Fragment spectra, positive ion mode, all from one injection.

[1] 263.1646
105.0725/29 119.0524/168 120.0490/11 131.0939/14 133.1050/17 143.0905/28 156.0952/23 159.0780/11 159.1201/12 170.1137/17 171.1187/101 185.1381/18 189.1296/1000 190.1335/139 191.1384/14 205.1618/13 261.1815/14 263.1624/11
Tentative composition C16H23O3+. Estimated probability 0.70. Eluted at 5.5 min.
Fragment ions: 263.1624 C16H23O3+ precursor | 189.1296 C13H17O+ | 171.1187 C13H15+

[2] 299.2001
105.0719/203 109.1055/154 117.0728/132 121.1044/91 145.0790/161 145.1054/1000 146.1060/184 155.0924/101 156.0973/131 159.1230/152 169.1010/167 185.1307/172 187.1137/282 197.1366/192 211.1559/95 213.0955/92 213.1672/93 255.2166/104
Tentative composition C20H27O2+. Some main peaks are unassigned, so the spectrum may be mixed. Eluted at 5.9 min.

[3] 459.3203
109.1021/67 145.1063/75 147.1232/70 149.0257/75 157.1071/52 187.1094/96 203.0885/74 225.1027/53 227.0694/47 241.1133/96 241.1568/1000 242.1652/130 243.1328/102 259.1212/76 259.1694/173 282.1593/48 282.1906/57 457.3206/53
Tentative composition C27H43N2O4+. Estimated probability 0.54. Eluted at 6.1 min.
Fragment ions: 243.1328 C11H19N2O4+ | 241.1568 C12H21N2O3+ | 227.0694 C14H11O3+ | 225.1027 C14H13N2O+ | 203.0885 C16H11+ | 187.1094 C8H15N2O3+ | 149.0257 C8H5O3+ | 109.1021 C8H13+

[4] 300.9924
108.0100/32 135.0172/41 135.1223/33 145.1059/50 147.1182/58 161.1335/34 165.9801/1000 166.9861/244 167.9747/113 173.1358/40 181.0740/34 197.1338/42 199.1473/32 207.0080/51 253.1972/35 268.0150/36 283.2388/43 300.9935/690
Ion C14H9N2S3+, likely [M+H]+ of C14H8N2S3; structure open. Estimated probability 0.80. Eluted at 6.2 min.
Fragment ions: 300.9935 C14H9N2S3+ precursor | 165.9801 C7H4NS2+

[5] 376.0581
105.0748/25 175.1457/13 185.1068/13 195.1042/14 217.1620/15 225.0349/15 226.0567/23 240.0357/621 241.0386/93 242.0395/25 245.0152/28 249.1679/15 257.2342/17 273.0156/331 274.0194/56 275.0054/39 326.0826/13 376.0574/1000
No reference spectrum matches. Tentative formulas, best first: C16H14N3O6S+ (score 0.25, explains 85%). Eluted at 6.2 min.

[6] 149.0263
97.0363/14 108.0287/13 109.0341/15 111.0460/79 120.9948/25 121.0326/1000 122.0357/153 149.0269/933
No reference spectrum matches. Tentative formulas, best first: C5H9O3S+ (score 0.51, explains 59%). Mass differences fit CO to 121.0326. Eluted at 6.3 min.

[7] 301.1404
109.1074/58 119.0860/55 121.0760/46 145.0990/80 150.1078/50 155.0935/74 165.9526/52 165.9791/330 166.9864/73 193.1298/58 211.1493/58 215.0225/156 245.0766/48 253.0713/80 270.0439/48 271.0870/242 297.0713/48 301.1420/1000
Tentative composition C16H22NaO4+. A better scan would help confirm this. Eluted at 6.3 min.

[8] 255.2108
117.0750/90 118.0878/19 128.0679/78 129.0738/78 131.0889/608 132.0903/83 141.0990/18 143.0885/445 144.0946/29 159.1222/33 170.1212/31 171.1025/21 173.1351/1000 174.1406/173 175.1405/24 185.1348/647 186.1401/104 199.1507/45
Tentative composition C16H31S+. May be an in-source fragment. Estimated probability 0.77. Eluted at 6.5 min.
Fragment ions: 199.1507 C12H23S+ | 185.1348 C11H21S+ | 173.1351 C10H21S+ | 143.0885 C8H15S+ | 131.0889 C7H15S+ | 129.0738 C7H13S+ | 117.0750 C6H13S+

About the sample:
Source given for the study: animalia
Acquired on: maXis
Preparation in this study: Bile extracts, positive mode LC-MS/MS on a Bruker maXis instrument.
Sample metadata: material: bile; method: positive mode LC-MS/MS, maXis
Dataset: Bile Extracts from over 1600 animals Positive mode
